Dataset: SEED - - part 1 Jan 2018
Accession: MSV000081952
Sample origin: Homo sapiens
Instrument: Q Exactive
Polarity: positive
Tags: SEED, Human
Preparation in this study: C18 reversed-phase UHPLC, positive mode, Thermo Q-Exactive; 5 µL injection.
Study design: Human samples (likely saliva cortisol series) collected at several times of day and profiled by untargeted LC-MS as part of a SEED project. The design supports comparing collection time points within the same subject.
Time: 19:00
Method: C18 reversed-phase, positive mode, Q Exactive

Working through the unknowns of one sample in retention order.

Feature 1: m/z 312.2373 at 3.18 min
57.0339 (2), 59.0496 (74, C3H7O+), 69.0703 (2), 70.0652 (4), 73.0651 (85, C4H9O+), 87.0443 (4), 87.0805 (10, C5H11O+), 89.0598 (53, C4H9O2+), 101.0600 (3), 103.0754 (34, C5H11O2+), 117.0910 (100, C6H13O2+), 118.0942 (4), 131.1065 (19, C7H15O2+), 133.0859 (13, C6H13O3+), 147.1016 (9, C7H15O3+), 161.1175 (20, C8H17O3+), 162.1196 (3), 175.1336 (9), 179.1276 (3), 266.9101 (4), 289.0976 (5), 295.2105 (24, C14H31O6+ (loss of NH3))
ID: [M+NH4]+ of C14H30O6; a weak lead is COCCCOCCOCCOCCOCCCOC or something close to it. Class: Organooxygen compounds.

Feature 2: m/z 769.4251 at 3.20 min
70.0654 (100, C4H8N+), 84.0443 (16, C4H6NO+), 86.0961 (5, C5H12N+), 98.0597 (5, C5H8NO+), 101.0710 (37, C4H9N2O+), 115.0863 (6, C5H11N2O+), 120.0809 (5, C8H10N+), 126.0551 (6, C6H8NO2+), 166.0867 (4, C9H12NO2+), 181.0971 (4, C9H13N2O2+), 193.1586 (4), 226.1192 (26, C10H16N3O3+), 263.1387 (33, C14H19N2O3+), 294.7804 (4), 302.9547 (4), 305.1602 (13), 323.1715 (34), 373.1868 (5), 559.7343 (4), 585.3033 (55), 586.3107 (6, C31H44N3O8+), 723.1311 (5)
ID: Ion C38H57N8O9+, likely [M+H]+ of C38H56N8O9; structure open.

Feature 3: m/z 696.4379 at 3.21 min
70.0654 (3), 73.0652 (3), 87.0442 (15, C4H7O2+), 89.0598 (100, C4H9O2+ (piece *CCOCCO)), 107.0701 (3), 117.0912 (1), 131.0703 (5, C6H11O3+), 133.0859 (62, C6H13O3+ (piece *CCOCCOCCO)), 134.0891 (1), 175.0965 (1), 177.1121 (16, C8H17O4+ (piece *CCOCCOCCOCCO)), 221.1386 (3), 447.3479 (3)
ID: [M+NH4]+ of C30H62O16, probably HO-PEG15-OH, OCCOCCOCCOCCOCCOCCOCCOCCOCCOCCOCCOCCOCCOCCOCCO.
Candidates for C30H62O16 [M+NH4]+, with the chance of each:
0.89 HO-PEG15-OH, OCCOCCOCCOCCOCCOCCOCCOCCOCCOCCOCCOCCOCCOCCOCCO
0.11 not listed

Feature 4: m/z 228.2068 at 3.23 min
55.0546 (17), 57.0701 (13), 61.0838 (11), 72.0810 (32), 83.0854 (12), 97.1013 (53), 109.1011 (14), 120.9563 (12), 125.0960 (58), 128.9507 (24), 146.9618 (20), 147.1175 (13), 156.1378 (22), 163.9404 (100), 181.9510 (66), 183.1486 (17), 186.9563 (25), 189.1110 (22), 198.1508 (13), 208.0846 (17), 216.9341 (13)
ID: Ion formula probably C12H26N3O+. The call may need more than this one scan.

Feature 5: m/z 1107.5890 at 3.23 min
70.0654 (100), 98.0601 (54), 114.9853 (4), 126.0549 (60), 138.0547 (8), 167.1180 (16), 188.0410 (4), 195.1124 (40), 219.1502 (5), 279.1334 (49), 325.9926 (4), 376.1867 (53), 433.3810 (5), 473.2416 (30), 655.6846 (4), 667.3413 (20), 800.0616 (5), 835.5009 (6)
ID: Fragments with one fitting formula: 98.0601 C5H8NO+, 70.0654 C4H8N+. Commonly read as 70.0654 (proline immonium), though other structures fit.

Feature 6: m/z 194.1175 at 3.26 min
56.9651 (1), 58.0655 (17, C3H8N+), 71.0694 (1), 89.0599 (2), 91.9267 (1), 107.0489 (2), 128.9508 (1), 129.9785 (1), 135.0441 (53, C8H7O2+ (loss of C3H9N)), 136.0475 (2), 138.0661 (16), 170.9735 (2), 194.1175 (100, precursor)
ID: [M]+ of C11H16NO2; best candidate, uncertain: (4-carboxyphenyl)methyl-trimethylazanium, C[N+](C)(C)Cc1ccc(C(=O)O)cc1.
Candidates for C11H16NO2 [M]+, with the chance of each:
0.56 (4-carboxyphenyl)methyl-trimethylazanium, C[N+](C)(C)Cc1ccc(C(=O)O)cc1
0.06 (3-carboxyphenyl)methyl-trimethylazanium, C[N+](C)(C)Cc1cccc(C(=O)O)c1
0.38 not listed

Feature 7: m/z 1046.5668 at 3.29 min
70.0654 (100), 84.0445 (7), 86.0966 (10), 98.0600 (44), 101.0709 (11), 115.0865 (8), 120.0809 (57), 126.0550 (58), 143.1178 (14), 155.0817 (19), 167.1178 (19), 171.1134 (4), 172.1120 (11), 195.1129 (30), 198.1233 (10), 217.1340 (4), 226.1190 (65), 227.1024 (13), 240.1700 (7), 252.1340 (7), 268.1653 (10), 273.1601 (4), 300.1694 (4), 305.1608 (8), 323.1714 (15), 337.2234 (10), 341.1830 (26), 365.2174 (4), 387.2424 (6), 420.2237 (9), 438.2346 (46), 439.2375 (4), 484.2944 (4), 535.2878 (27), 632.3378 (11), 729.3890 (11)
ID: Fragments with one fitting formula: 172.1120 C12H14N+, 120.0809 C8H10N+, 115.0865 C5H11N2O+, 101.0709 C4H9N2O+, 86.0966 C5H12N+, 84.0445 C4H6NO+, 70.0654 C4H8N+. Commonly read as 120.0809 (phenylalanine immonium), 70.0654 (proline immonium), though other structures fit.

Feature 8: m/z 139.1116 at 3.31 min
55.0183 (5, C3H3O+ (loss of C6H12)), 55.0547 (24, C4H7+ (loss of C5H8O)), 56.9653 (91), 57.0339 (4, C3H5O+ (loss of C6H10)), 67.0546 (18, C5H7+ (loss of C4H8O)), 69.0337 (4, C4H5O+ (loss of C5H10)), 69.0702 (71, C5H9+ (loss of C4H6O)), 70.0736 (2), 71.0495 (3), 74.0967 (25), 74.9754 (2), 79.0544 (20, C6H7+ (loss of C3H8O)), 81.0700 (51, C6H9+ (loss of C3H6O)), 82.0733 (2), 83.0492 (13, C5H7O+ (loss of C4H8)), 83.0856 (4, C6H11+ (loss of C3H4O)), 88.0232 (1), 91.0539 (2), 93.0699 (55, C7H9+ (loss of C2H6O)), 94.0732 (3), 95.0855 (58, C7H11+ (loss of C2H4O)), 96.0889 (2), 97.0648 (19, C6H9O+ (loss of C3H6)), 97.1012 (12, C7H13+ (loss of C2H2O)), 97.9913 (4), 98.9841 (3), 111.1169 (6, C8H15+ (loss of CO)), 113.9639 (1), 114.0890 (3), 116.0019 (5), 116.9655 (6), 121.1012 (50, C9H13+ (loss of H2O)), 122.1046 (4), 134.0126 (2), 139.1117 (100, precursor)
ID: Ion formula C9H15O+; adduct and structure open.
Candidates, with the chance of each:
0.10 Trans,cis-2,6-Nonadienal, CCC=CCCC=CC=O as [M+H]+
0.05 4-Hydroxynonenal, CCCCCC(O)C=CC=O as [M+H-H2O]+
0.03 2-prop-2-enylcyclohexan-1-one, C=CCC1CCCCC1=O as [M+H]+
0.82 not listed

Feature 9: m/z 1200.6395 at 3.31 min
70.0654 (100, C4H8N+), 84.0447 (4), 86.0966 (5, C5H12N+), 98.0601 (37, C5H8NO+), 101.0711 (4), 115.0866 (10, C5H11N2O+), 120.0808 (9, C8H10N+), 126.0549 (49, C6H8NO2+), 127.0865 (12, C6H11N2O+), 138.0546 (4), 138.1276 (3), 151.1238 (3), 155.0816 (31, C7H11N2O2+), 167.1181 (14, C9H15N2O+), 172.1117 (12, C12H14N+), 188.1437 (5, C13H18N+), 195.1132 (28, C10H15N2O2+), 204.0867 (3), 212.1032 (14, C9H14N3O3+), 217.1348 (4), 226.1190 (53, C10H16N3O3+), 227.1024 (11, C10H15N2O4+), 252.1322 (3), 297.1916 (10), 305.1602 (3), 309.1544 (5), 323.1706 (10), 341.1821 (19), 394.2454 (3), 420.2244 (4), 438.2356 (38), 477.4340 (3), 535.2874 (17), 638.3671 (3), 1133.1670 (3), 1187.5492 (3)
ID: Ion formula probably C59H86N13O14+.

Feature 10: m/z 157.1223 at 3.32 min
53.9397 (2), 55.0547 (30, C4H7+), 56.9652 (15), 57.0341 (4), 57.0704 (8, C4H9+), 67.0546 (11, C5H7+ (loss of C4H10O2)), 69.0338 (4), 69.0702 (100, C5H9+ (loss of C4H8O2)), 70.0737 (2), 71.0494 (5, C4H7O+ (loss of C5H10O)), 74.9312 (4), 74.9378 (2), 78.9972 (2), 79.0544 (15, C6H7+ (loss of C3H10O2)), 81.0700 (44, C6H9+ (loss of C3H8O2)), 83.0492 (13, C5H7O+ (loss of C4H10O)), 83.0858 (2), 85.0650 (2), 93.0699 (45, C7H9+ (loss of C2H8O2)), 95.0856 (36, C7H11+ (loss of C2H6O2)), 97.0077 (35), 97.0648 (23, C6H9O+ (loss of C3H8O)), 97.1012 (47, C7H13+ (loss of C2H4O2)), 97.9913 (2), 98.1043 (2), 106.9919 (32), 111.1168 (13, C8H15+ (loss of CH2O2)), 115.9642 (7), 116.0017 (2), 121.1011 (44, C9H13+ (loss of 2 H2O)), 122.1043 (2), 125.0025 (88), 126.9554 (2), 133.9745 (2), 139.1117 (39, C9H15O+ (loss of H2O)), 157.1225 (2, precursor)
ID: [M+H]+ of C9H16O2; a weak lead is Delta-nonalactone, CCCCC1CCCC(=O)O1 or something close to it.
Candidates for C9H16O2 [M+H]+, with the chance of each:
0.28 Delta-nonalactone, CCCCC1CCCC(=O)O1
0.14 -Nonanolactone, CCCCCC1CCC(=O)O1
0.05 3-Methyl-4-octanolide, CCCCC1OC(=O)CC1C
0.03 4-Hydroxynonenal, CCCCCC(O)C=CC=O
0.50 not listed

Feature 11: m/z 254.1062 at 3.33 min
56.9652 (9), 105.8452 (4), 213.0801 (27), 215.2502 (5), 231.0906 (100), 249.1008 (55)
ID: Reads as metal adduct ion.

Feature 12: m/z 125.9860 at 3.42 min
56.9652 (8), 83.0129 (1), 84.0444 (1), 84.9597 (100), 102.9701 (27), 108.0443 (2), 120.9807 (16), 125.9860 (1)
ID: Probably not a sample metabolite as such: calcium adduct ion, CaC3H4NO2+.

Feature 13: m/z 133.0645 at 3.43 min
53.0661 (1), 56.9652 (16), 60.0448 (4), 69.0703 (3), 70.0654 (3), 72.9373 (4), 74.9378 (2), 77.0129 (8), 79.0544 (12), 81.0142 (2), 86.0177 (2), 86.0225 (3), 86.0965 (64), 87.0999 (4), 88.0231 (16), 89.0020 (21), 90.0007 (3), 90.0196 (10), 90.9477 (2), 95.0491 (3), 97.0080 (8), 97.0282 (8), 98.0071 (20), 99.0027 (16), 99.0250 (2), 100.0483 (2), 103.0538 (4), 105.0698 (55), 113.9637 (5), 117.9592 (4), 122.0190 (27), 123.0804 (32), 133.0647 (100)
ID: Mass differences fit CO to 105.0698. Fragments with one fitting formula: 105.0698 C8H9+, 103.0538 C8H7+, 86.0965 C5H12N+, 79.0544 C6H7+. Commonly read as 86.0965 (leucine or isoleucine immonium), though other structures fit.

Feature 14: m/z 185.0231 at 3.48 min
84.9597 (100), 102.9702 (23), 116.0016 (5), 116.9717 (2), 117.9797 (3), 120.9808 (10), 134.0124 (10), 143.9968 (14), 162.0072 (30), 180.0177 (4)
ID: Probably not a sample metabolite as such: calcium adduct ion, CaC5H9N2O3+.

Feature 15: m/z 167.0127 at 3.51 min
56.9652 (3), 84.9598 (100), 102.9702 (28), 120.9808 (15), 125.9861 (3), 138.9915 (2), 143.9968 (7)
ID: Reads as inorganic or metal-containing ion.

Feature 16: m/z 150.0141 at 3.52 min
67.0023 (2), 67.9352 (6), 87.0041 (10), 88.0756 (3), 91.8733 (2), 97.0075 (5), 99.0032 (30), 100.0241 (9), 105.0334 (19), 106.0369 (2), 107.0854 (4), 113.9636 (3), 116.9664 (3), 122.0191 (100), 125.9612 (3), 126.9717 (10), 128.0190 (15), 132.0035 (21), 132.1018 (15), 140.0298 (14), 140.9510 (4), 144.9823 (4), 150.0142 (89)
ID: Probably not a sample metabolite as such: magnesium adduct ion, MgC4H7O3Na+.
